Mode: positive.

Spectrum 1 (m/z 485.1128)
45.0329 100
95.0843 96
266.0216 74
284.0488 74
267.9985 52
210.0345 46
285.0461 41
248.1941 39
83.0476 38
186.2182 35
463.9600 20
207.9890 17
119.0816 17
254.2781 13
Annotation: Best ion formula, uncertain: C23H21F3N2NaO3S+. This ion alone may not settle the call. (p = 0.51). Retention time: 265 s.
Assigned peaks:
- 119.0816 C4H11N2O2+
- 95.0843 C7H11+
- 45.0329 C2H5O+

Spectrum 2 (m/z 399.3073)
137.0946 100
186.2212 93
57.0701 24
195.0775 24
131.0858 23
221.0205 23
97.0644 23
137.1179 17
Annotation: Best ion formula, uncertain: C21H44NaO5+. This scan alone may not settle the call. (p = 0.68). Retention time: 335 s.
Assigned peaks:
- 137.0946 C9H13O+
- 131.0858 C10H11+
- 97.0644 C6H9O+
- 57.0701 C4H9+
Candidates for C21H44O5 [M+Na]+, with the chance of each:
- 2-[2-[2-(2-tridecoxyethoxy)ethoxy]ethoxy]ethanol, CCCCCCCCCCCCCOCCOCCOCCOCCO 0.30
- something else 0.70

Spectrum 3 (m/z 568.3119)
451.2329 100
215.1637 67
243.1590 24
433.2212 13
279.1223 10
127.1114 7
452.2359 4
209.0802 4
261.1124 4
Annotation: Best ion formula, uncertain: C29H46NO10+. (p = 0.69). Retention time: 268 s.
Assigned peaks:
- 433.2212 C24H33O7+
- 279.1223 C15H19O5+
- 243.1590 C13H23O4+
- 215.1637 C12H23O3+
- 209.0802 C11H13O4+
- 127.1114 C8H15O+

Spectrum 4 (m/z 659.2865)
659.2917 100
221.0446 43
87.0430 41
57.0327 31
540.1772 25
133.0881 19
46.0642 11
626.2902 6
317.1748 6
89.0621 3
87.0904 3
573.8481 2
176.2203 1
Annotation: By mass alone: 87.0904 C4H11N2+, 87.0430 C4H7O2+, 57.0327 C3H5O+, 46.0642 C2H8N+. Retention time: 298 s.

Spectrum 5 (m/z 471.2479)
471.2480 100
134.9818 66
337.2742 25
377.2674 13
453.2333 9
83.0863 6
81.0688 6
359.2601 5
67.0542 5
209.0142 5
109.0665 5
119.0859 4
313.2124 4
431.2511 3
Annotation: [M+Na]+ of C22H41O7P; a weak lead is CCCCCC=CCC=CCCCCCCCC(=O)OCC(O)COP(=O)(O)OC or something close to it. Likely class: Glycerophospholipids. (p = 0.52). Retention time: 304 s.
Assigned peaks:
- 471.2480 precursor
- 453.2333 C22H39NaO6P+
- 337.2742 C21H37O3+
- 134.9818 CH5NaO4P+
- 119.0859 C9H11+
- 81.0688 C6H9+
- 67.0542 C5H7+
Candidates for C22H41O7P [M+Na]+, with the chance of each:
- CCCCCC=CCC=CCCCCCCCC(=O)OCC(O)COP(=O)(O)OC 0.35
- CCCCCC=CCC=CCCCCCCCC(=O)OC(CO)COP(=O)(O)OC (in silico) 0.06
- something else 0.59

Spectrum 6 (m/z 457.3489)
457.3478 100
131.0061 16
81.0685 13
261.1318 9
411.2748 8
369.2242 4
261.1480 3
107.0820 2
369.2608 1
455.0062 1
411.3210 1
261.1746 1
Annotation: Best ion formula, uncertain: C24H50NaO6+. This scan alone may not settle the call. Retention time: 383 s.

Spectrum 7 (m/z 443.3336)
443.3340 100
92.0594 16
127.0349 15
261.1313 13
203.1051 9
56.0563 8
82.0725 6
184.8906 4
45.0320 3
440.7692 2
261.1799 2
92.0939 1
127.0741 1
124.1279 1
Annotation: Best ion formula, uncertain: C23H48NaO6+. This scan alone may not settle the call. Retention time: 356 s.

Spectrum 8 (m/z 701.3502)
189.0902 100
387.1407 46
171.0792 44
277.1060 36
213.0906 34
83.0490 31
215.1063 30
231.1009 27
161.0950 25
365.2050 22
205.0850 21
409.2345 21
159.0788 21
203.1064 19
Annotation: By mass alone: 83.0490 C5H7O+. Retention time: 294 s.

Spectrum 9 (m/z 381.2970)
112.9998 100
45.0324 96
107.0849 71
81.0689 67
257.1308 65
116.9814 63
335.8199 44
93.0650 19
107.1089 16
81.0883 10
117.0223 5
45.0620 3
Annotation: The ion is C21H42NaO4+. This ion alone may not settle the call. Retention time: 318 s.

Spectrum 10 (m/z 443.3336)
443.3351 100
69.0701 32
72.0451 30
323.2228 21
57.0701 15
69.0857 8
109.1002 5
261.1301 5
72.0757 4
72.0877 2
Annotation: Best ion formula, uncertain: C23H48NaO6+. This scan alone may not settle the call. Retention time: 329 s.

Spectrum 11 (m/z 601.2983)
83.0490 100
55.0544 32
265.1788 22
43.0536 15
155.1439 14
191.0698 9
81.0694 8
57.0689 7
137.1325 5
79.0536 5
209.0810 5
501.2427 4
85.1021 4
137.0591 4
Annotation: C31H46NaO10+; most likely C31H46O10 as [M+Na]+. No structure assigned. (p = 0.90). Retention time: 308 s.
Assigned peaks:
- 501.2427 C26H38NaO8+
- 265.1788 C16H25O3+
- 209.0810 C11H13O4+
- 191.0698 C11H11O3+
- 137.1325 C10H17+
- 137.0591 C8H9O2+
- 83.0490 C5H7O+
- 81.0694 C6H9+
- 79.0536 C6H7+
- 57.0689 C4H9+
- 55.0544 C4H7+
- 43.0536 C3H7+
Candidates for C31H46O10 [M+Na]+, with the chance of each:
- CC=C(C)C(=O)OC(c1cc(OC)c2c(c1)OCO2)C(C)OC(=O)C(C)(O)C(C)OC(=O)CCCCCCCCC (in silico) 0.22
- something else 0.78

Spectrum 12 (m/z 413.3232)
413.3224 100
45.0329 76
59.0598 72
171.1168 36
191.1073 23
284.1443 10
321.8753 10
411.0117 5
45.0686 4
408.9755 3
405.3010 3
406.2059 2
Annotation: Best ion formula, uncertain: C22H46NaO5+. This scan alone may not settle the call. Retention time: 279 s.

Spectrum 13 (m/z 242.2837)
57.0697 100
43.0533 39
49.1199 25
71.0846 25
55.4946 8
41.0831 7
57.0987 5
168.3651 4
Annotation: The ion is C16H36N+. Likely class: Organonitrogen compounds. (p = 1.00). Retention time: 348 s.
Assigned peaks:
- 71.0846 C5H11+
- 57.0697 C4H9+
- 43.0533 C3H7+

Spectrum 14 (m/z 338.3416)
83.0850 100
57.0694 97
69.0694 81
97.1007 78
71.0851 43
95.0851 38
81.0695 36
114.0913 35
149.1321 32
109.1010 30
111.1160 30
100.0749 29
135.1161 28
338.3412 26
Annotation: C22H44NO+; most likely C22H43NO as [M+H]+. No structure assigned. Likely class: Fatty Acyls. (p = 0.93). Retention time: 361 s.
Assigned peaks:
- 338.3412 precursor
- 149.1321 C11H17+
- 135.1161 C10H15+
- 114.0913 C6H12NO+
- 111.1160 C8H15+
- 109.1010 C8H13+
- 100.0749 C5H10NO+
- 97.1007 C7H13+
- 95.0851 C7H11+
- 83.0850 C6H11+
- 81.0695 C6H9+
- 71.0851 C5H11+
- 69.0694 C5H9+
- 57.0694 C4H9+

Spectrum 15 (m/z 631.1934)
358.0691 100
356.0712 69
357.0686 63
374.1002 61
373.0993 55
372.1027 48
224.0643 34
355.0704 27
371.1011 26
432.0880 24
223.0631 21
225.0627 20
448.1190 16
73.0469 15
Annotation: Reads as siloxane background ion. This scan alone may not settle the call. (p = 0.93). Retention time: 360 s.

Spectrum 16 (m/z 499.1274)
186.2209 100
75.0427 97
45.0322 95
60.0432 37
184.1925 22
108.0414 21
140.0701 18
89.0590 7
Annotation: By mass alone: 89.0590 C4H9O2+, 60.0432 C2H6NO+. Retention time: 340 s.

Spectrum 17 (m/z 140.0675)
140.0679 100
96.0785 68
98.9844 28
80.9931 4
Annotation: Best ion formula, uncertain: C5H11NNaO2+. (p = 0.73). Retention time: 313 s.
Assigned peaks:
- 140.0679 precursor
- 96.0785 C4H11NNa+

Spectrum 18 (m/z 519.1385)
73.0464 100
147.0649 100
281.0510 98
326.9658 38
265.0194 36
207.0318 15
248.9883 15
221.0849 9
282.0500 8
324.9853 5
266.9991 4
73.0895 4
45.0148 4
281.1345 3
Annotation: Reads as siloxane background ion. (p = 0.95). Retention time: 318 s.

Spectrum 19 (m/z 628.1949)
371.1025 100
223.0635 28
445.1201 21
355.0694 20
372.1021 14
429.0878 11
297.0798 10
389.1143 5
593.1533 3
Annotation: Reads as siloxane background ion. (p = 0.95). Retention time: 363 s.

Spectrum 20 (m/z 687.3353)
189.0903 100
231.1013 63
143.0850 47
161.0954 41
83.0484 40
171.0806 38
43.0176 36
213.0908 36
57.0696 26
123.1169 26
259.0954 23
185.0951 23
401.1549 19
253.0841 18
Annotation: Best ion formula, uncertain: C35H52NaO12+. This scan alone may not settle the call. (p = 0.74). Retention time: 270 s.
Assigned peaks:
- 401.1549 C20H26NaO7+
- 259.0954 C15H15O4+
- 253.0841 C16H13O3+
- 231.1013 C14H15O3+
- 213.0908 C14H13O2+
- 189.0903 C12H13O2+
- 185.0951 C13H13O+
- 171.0806 C12H11O+
- 161.0954 C11H13O+
- 143.0850 C11H11+
- 123.1169 C9H15+
- 83.0484 C5H7O+
- 57.0696 C4H9+
- 43.0176 C2H3O+

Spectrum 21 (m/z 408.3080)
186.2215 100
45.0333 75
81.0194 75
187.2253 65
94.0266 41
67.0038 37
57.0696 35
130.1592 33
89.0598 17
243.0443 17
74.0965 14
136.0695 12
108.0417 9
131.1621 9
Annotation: By mass alone: 130.1592 C8H20N+, 89.0598 C4H9O2+, 74.0965 C4H12N+, 57.0696 C4H9+, 45.0333 C2H5O+. Retention time: 304 s.

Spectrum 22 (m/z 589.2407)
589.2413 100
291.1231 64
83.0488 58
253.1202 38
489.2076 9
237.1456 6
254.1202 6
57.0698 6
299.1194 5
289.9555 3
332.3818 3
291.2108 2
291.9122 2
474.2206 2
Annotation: Tentatively Neohelmanthicin B, CC=C(C)C(=O)OC(c1cc(OC)c2c(c1)OCO2)C(C)OC(=O)C(C)(O)C(C)OC(=O)CCCCCCC (C29H42O10, [M+K]+). (p = 0.53). Retention time: 269 s.
Assigned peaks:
- 589.2413 precursor
- 299.1194 C20H20K+
- 291.1231 C16H19O5+
- 83.0488 C5H7O+
- 57.0698 C4H9+
Candidates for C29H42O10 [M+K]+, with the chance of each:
- Neohelmanthicin B, CC=C(C)C(=O)OC(c1cc(OC)c2c(c1)OCO2)C(C)OC(=O)C(C)(O)C(C)OC(=O)CCCCCCC 0.53
- something else 0.47

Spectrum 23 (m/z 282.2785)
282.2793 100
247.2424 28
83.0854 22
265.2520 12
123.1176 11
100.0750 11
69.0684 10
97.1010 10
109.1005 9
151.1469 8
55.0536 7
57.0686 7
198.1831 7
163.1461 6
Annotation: Probably FA 18:1 amide, C18H35NO, as [M+H]+. (p = 0.74). Retention time: 274 s.
Assigned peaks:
- 282.2793 precursor
- 265.2520 C18H33O+
- 247.2424 C18H31+
- 151.1469 C11H19+
- 109.1005 C8H13+
- 100.0750 C5H10NO+
- 97.1010 C7H13+
- 83.0854 C6H11+
- 55.0536 C4H7+

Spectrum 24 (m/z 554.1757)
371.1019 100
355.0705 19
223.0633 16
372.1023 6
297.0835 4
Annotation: Reads as siloxane background ion. (p = 0.95). Retention time: 314 s.

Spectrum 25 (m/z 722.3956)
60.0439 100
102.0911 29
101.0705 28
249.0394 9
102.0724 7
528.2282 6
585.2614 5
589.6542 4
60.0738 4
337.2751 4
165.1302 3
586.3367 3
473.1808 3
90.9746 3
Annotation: By mass alone: 102.0911 C5H12NO+, 101.0705 C4H9N2O+, 60.0439 C2H6NO+. Retention time: 370 s.

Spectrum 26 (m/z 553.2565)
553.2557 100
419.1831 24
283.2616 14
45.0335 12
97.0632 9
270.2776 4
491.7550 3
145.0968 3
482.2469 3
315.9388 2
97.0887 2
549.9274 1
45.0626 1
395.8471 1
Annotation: Best ion formula, uncertain: C33H38NaO6+. This ion alone may not settle the call. (p = 0.73). Retention time: 293 s.
Assigned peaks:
- 553.2557 precursor
- 45.0335 C2H5O+

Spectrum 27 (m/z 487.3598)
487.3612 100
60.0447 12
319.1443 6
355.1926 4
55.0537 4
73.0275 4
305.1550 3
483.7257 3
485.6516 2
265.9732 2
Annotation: By mass alone: 73.0275 C3H5O2+, 60.0447 C2H6NO+, 55.0537 C4H7+. Retention time: 351 s.

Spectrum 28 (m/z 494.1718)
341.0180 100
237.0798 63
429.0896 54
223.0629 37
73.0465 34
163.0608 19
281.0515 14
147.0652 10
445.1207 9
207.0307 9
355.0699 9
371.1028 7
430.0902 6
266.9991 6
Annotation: Reads as siloxane background ion. (p = 0.95). Retention time: 338 s.

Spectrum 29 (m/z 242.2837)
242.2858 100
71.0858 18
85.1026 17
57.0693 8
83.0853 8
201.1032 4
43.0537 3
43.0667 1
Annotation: By mass alone: 71.0858 C5H11+, 57.0693 C4H9+, 43.0537 C3H7+. Retention time: 326 s.

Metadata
Sample origin: Thapsia garganica
Preparation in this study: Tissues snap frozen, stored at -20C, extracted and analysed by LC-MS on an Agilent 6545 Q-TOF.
Dataset: Thapsia Chemical Defense
Tags: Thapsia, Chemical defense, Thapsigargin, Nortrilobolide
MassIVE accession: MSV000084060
